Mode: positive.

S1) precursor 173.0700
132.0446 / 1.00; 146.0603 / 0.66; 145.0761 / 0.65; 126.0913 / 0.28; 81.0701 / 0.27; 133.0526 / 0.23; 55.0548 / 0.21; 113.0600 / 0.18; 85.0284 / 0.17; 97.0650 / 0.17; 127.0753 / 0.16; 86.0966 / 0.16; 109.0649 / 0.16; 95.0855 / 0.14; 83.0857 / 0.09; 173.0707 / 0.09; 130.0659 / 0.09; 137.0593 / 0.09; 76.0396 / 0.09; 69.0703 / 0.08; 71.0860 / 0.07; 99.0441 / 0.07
Precursor loses HCN to 146.0603, CO to 145.0761. Tentative composition C10H9N2O+. Eluted at 13 s.

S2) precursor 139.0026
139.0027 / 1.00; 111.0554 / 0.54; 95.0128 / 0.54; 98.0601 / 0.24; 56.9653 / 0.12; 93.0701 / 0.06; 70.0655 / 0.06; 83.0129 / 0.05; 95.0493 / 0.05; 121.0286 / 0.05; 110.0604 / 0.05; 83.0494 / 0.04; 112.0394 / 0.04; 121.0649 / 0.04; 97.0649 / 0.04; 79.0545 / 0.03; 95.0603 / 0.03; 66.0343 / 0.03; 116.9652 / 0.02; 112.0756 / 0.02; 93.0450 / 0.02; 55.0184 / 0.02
Precursor loses CO2 to 95.0128. Small ions: 95.0128 C5H3O2+, 83.0129 C4H3O2+. No formula scored well. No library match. Eluted at 37 s.

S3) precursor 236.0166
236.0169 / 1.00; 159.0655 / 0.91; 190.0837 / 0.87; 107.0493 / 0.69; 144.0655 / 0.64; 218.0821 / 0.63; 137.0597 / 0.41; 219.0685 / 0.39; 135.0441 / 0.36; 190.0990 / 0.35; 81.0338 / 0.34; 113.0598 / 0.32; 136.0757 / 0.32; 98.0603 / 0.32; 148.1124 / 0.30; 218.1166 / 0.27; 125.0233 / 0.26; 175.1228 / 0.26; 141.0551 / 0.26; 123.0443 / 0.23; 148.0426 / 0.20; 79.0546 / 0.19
Small ions: 81.0338 C5H5O+. No formula scored well. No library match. Eluted at 37 s.

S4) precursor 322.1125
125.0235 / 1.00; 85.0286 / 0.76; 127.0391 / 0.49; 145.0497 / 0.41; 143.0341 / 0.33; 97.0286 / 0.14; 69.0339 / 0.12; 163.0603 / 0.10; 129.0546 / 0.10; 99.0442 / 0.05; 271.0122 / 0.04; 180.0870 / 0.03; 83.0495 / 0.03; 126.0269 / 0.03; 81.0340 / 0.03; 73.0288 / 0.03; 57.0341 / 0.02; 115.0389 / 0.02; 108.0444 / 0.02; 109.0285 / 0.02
Ion C12H20NO9+, likely [M+NH4]+ of C12H16O9; structure open. Eluted at 39 s.

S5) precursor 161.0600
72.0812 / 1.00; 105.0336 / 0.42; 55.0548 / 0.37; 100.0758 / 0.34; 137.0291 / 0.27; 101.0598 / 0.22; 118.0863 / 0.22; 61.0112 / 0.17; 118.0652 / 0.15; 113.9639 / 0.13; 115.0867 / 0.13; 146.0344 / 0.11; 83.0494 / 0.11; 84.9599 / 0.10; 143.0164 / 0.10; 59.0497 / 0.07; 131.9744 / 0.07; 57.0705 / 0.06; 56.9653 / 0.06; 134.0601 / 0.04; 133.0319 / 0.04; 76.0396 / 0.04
Tentative composition C10H9O2+. Some main peaks are unassigned, so the spectrum may be mixed. Eluted at 43 s.

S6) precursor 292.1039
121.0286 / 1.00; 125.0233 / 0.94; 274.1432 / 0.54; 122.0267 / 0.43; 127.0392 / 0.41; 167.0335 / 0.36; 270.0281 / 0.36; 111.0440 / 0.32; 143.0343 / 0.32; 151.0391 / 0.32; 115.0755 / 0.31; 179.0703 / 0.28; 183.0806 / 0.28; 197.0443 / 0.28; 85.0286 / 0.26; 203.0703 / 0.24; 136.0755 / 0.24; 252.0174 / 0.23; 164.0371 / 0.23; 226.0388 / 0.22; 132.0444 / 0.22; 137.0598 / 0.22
Small ions: 127.0392 C6H7O3+, 115.0755 C6H11O2+, 85.0286 C4H5O2+. No formula scored well. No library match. Eluted at 55 s.

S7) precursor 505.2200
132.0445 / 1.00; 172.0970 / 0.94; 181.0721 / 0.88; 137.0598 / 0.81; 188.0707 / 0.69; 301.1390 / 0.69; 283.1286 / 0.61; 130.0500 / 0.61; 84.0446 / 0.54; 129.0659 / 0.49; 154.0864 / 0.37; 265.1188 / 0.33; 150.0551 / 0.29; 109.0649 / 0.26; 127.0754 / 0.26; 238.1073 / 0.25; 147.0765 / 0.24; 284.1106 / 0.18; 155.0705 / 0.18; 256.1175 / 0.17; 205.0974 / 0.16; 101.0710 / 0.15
Small ions: 147.0765 C5H11N2O3+, 130.0500 C5H8NO3+, 129.0659 C5H9N2O2+, 109.0649 C7H9O+, 84.0446 C4H6NO+. No formula scored well. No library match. Eluted at 65 s.

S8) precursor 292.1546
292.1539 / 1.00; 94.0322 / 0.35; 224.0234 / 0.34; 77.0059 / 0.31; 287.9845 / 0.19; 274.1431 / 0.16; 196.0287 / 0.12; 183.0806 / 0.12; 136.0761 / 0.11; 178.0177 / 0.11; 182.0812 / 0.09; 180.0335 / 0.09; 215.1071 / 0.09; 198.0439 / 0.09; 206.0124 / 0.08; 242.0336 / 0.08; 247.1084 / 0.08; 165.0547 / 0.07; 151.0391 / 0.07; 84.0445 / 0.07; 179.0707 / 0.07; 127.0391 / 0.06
Precursor loses H2O to 274.1431. Tentative composition C16H22NO4+. Eluted at 77 s.

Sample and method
Organism or sample type: Homo sapiens
Acquired on: Q Exactive
Study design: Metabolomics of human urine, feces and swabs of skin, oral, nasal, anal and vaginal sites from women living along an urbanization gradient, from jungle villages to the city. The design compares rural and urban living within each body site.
Run details: material: urine; clinical group: healthy; extract: methanol; method: C18 positive ESI, Q Exactive
Dataset: Amerindians UrbanizationGradient
Keywords: feces, urine, skin, urban
